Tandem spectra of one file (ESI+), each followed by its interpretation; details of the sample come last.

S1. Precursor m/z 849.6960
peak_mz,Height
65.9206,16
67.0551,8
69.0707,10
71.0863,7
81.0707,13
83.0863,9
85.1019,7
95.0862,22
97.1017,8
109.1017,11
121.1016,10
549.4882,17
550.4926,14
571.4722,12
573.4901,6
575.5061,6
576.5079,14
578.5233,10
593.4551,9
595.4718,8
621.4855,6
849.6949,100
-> Ion formula probably C53H94NaO6+. Retention time: 1138 s. CE 27.5.
Assigned peaks: m/z 849.6949 precursor | m/z 595.4718 C37H64NaO4+ | m/z 593.4551 C37H62NaO4+ | m/z 575.5061 C37H67O4+ | m/z 573.4901 C37H65O4+ | m/z 571.4722 C35H64NaO4+ | m/z 549.4882 C33H66NaO4+ | m/z 121.1016 C9H13+ | m/z 109.1017 C8H13+ | m/z 97.1017 C7H13+ | m/z 95.0862 C7H11+ | m/z 85.1019 C6H13+ | m/z 83.0863 C6H11+ | m/z 81.0707 C6H9+ | m/z 71.0863 C5H11+ | m/z 69.0707 C5H9+ | m/z 67.0551 C5H7+

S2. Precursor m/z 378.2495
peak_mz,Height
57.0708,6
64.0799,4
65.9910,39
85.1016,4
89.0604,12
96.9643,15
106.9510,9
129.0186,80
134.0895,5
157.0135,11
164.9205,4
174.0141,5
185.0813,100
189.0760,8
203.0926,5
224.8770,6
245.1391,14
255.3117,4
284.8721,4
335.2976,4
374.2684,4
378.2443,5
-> Tentatively Tributyl citrate, CCCCOC(=O)CC(O)(CC(=O)OCCCC)C(=O)OCCCC (C18H32O7, [M+NH4]+). Likely class: Carboxylic acids and derivatives. (p = 0.70). Retention time: 1138 s. CE 27.5.
Assigned peaks: m/z 245.1391 C12H21O5+ (loss of C6H15NO2) | m/z 203.0926 C9H15O5+ (loss of C9H21NO2) | m/z 189.0760 C8H13O5+ (loss of C10H23NO2) | m/z 185.0813 C9H13O4+ (loss of C9H23NO3) | m/z 157.0135 C6H5O5+ | m/z 129.0186 C5H5O4+ | m/z 89.0604 C4H9O2+ | m/z 85.1016 C6H13+ | m/z 57.0708 C4H9+
Ranked candidates for C18H32O7 [M+NH4]+: Tributyl citrate, CCCCOC(=O)CC(O)(CC(=O)OCCCC)C(=O)OCCCC: 70% | tris(2-methylpropyl) 2-hydroxypropane-1,2,3-tricarboxylate, CC(C)COC(=O)CC(O)(CC(=O)OCC(C)C)C(=O)OCC(C)C: 5% | dibutyl 2-(1-butylperoxyethenyl)-2-hydroxybutanedioate, C=C(OOCCCC)C(O)(CC(=O)OCCCC)C(=O)OCCCC: 3% | something else: 22%

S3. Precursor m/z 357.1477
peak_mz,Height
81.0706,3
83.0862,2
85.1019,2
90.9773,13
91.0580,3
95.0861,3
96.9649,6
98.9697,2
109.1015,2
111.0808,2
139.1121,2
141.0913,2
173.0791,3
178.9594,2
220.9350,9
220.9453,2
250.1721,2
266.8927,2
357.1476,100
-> Low-mass fragments fit 141.0913 C8H13O2+, 139.1121 C9H15O+, 111.0808 C7H11O+, 109.1015 C8H13+, 95.0861 C7H11+, 85.1019 C6H13+, 83.0862 C6H11+, 81.0706 C6H9+. No confident formula. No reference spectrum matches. Retention time: 1138 s. CE 27.5.

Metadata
Organism or sample type: Homo sapiens
Acquired on: Thermo Q Exactive Orbitrap
Material: adipose tissue
Extract: acetonitrile phase (polar lipids)
Clinical group: healthy
Run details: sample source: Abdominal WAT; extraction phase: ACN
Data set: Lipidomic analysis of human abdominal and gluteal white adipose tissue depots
